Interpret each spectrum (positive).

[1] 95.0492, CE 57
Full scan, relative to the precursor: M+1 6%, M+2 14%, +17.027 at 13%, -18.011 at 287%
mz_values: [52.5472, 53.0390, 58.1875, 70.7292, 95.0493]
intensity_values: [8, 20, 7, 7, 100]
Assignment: Composition C6H7O+; not identified further. May be an in-source fragment. It comes off at 8.1 min.

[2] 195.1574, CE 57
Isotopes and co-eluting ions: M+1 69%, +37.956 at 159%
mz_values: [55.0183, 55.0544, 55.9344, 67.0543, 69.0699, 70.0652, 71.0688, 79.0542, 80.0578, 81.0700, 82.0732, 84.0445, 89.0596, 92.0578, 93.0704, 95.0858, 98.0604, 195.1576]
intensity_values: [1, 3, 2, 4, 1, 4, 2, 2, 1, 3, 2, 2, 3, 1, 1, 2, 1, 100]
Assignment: C12H20NO+; most likely C12H19NO as [M+H]+. No structure assigned. The selected precursor is its M+1 isotope peak. It comes off at 8.5 min.

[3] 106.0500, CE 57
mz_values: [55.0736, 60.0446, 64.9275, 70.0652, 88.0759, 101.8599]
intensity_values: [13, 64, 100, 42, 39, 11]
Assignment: Composition C3H8NO3+; not identified further. This scan alone may not settle the call. Much of the strong signal is not assigned to this ion. It comes off at 8.8 min.

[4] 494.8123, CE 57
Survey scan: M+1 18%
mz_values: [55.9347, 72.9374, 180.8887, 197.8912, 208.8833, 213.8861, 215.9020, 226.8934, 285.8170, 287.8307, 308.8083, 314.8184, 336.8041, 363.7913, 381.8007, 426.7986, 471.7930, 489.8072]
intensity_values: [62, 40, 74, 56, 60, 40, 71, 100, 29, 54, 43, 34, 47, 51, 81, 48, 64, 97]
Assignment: Likely inorganic or metal-containing ion. It comes off at 9.2 min.

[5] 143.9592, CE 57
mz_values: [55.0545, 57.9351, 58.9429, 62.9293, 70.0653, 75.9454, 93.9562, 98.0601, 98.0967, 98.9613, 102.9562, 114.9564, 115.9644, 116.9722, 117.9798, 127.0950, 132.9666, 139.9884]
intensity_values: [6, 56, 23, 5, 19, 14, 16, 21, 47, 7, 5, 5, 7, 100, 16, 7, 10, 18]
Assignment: Likely inorganic or metal-containing ion. It comes off at 9.7 min.

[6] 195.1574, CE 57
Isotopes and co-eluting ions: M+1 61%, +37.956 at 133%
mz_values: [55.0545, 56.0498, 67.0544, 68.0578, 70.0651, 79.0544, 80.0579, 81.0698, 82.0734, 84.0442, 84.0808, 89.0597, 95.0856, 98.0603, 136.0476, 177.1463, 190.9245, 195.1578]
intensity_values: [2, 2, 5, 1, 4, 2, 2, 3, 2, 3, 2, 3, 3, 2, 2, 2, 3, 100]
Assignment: C12H20NO+; most likely C12H19NO as [M+H]+. No structure assigned. The selected precursor is its M+1 isotope peak. It comes off at 9.8 min.

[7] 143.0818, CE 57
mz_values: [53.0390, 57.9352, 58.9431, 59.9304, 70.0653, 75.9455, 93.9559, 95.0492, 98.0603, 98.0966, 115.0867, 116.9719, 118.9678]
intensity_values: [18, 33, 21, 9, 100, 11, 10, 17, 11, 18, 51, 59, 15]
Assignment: Composition C6H11N2O2+; not identified further. The spectrum may be mixed. It comes off at 9.8 min.

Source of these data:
Species named by the depositors: Eggerthella lenta
Acquired on: Thermo Q Exactive HF hybrid Orbitrap
This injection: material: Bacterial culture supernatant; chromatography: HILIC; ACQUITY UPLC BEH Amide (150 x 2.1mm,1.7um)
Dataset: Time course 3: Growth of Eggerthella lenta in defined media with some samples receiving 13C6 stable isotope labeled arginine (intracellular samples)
